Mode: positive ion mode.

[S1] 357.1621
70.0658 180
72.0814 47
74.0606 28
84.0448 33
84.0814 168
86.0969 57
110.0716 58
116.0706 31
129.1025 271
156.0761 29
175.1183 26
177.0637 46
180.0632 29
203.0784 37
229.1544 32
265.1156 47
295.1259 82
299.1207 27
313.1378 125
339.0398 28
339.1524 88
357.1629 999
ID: Mass differences fit H2O to 339.1524. Small ions: 129.1025 C6H13N2O+, 116.0706 C5H10NO2+, 110.0716 C5H8N3+, 86.0969 C5H12N+, 84.0814 C5H10N+, 84.0448 C4H6NO+, 74.0606 C3H8NO+, 72.0814 C4H10N+. Commonly read as 110.0716 (histidine immonium), 86.0969 (leucine or isoleucine immonium), 84.0814 (lysine or pipecolate immonium), though other structures fit. Retention time: 0.5 min.

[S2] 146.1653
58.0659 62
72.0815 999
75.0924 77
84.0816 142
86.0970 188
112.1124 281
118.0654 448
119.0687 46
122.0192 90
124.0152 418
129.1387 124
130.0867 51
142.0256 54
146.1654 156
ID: [M+H]+ of C7H19N3; best candidate, uncertain: spermidine, NCCCCNCCCN. Class: Organonitrogen compounds. (p = 0.64). Retention time: 0.9 min.
Fragment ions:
58.0659 C3H8N+
72.0815 C4H10N+
75.0924 C3H11N2+
86.0970 C5H12N+
129.1387 C7H17N2+
146.1654 precursor
Structure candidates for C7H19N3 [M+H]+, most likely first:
spermidine, NCCCCNCCCN 0.64
none of these 0.36

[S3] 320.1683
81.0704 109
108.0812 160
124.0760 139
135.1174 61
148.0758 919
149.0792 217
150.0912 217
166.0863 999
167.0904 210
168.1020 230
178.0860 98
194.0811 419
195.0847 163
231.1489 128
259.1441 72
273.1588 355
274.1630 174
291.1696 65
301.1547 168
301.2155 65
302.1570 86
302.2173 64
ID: Likely formula C17H22N2O4 ([M+H]+, ion C17H23N2O4+). What was isolated is the M+1 isotope of that ion. (p = 0.78). Retention time: 3.5 min.

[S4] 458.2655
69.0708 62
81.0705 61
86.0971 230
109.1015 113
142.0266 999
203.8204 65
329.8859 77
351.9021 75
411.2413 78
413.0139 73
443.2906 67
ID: Tentative formulas, best first: C23H41NO6P+ 0.21. Small ions: 109.1015 C8H13+, 86.0971 C5H12N+, 81.0705 C6H9+. Commonly read as 86.0971 (leucine or isoleucine immonium), though other structures fit. Retention time: 3.6 min.

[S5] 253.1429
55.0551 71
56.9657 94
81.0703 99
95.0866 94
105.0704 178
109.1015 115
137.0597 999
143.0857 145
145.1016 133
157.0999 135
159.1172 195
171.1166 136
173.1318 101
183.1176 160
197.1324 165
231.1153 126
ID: Likely formula C14H20O4 ([M+H]+, ion C14H21O4+). (p = 0.88). Retention time: 4.1 min.
Fragment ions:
55.0551 C4H7+
81.0703 C6H9+
95.0866 C7H11+
105.0704 C8H9+
109.1015 C8H13+
137.0597 C8H9O2+
143.0857 C11H11+
145.1016 C11H13+
159.1172 C12H15+
171.1166 C13H15+
Structure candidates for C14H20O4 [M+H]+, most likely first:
7-(3-hydroxy-5-methoxyphenyl)heptanoic acid, COc1cc(O)cc(CCCCCCC(=O)O)c1 0.07
COc1cc(CCCCCCC(=O)O)ccc1O (in silico) 0.06
none of these 0.87

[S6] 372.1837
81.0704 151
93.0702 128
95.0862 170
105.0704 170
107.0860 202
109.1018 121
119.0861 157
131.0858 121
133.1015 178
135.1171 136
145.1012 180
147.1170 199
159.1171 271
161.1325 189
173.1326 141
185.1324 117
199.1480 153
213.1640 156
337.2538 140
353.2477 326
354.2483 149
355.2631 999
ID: Small ions: 173.1326 C13H17+, 161.1325 C12H17+, 159.1171 C12H15+, 147.1170 C11H15+, 145.1012 C11H13+, 135.1171 C10H15+, 133.1015 C10H13+, 131.0858 C10H11+, 119.0861 C9H11+, 109.1018 C8H13+, 107.0860 C8H11+, 105.0704 C8H9+, 95.0862 C7H11+, 93.0702 C7H9+, 81.0704 C6H9+. Retention time: 4.1 min.

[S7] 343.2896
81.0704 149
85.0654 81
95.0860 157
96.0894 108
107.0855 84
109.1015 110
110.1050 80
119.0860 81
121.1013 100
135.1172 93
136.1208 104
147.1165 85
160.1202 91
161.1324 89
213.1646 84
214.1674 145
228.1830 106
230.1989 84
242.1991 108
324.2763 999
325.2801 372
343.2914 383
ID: Small ions: 135.1172 C10H15+, 121.1013 C9H13+, 119.0860 C9H11+, 109.1015 C8H13+, 107.0855 C8H11+, 95.0860 C7H11+, 85.0654 C5H9O+, 81.0704 C6H9+. Retention time: 6.7 min.

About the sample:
Organism or sample type: Rattus norvegicus
MS platform: Q Exactive
Time: time point 4
Treatment: prebiotic diet (GOS and polydextrose)
Sleep: ad libitum
Method: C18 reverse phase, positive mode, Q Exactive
Material: feces
Latitude and longitude as deposited: 42.06 N, 87.67 W
Strain: Sprague Dawley
Extract: methanol-water methanol-water (1:1)
Data set: ONR Primary - Stool and Plasma
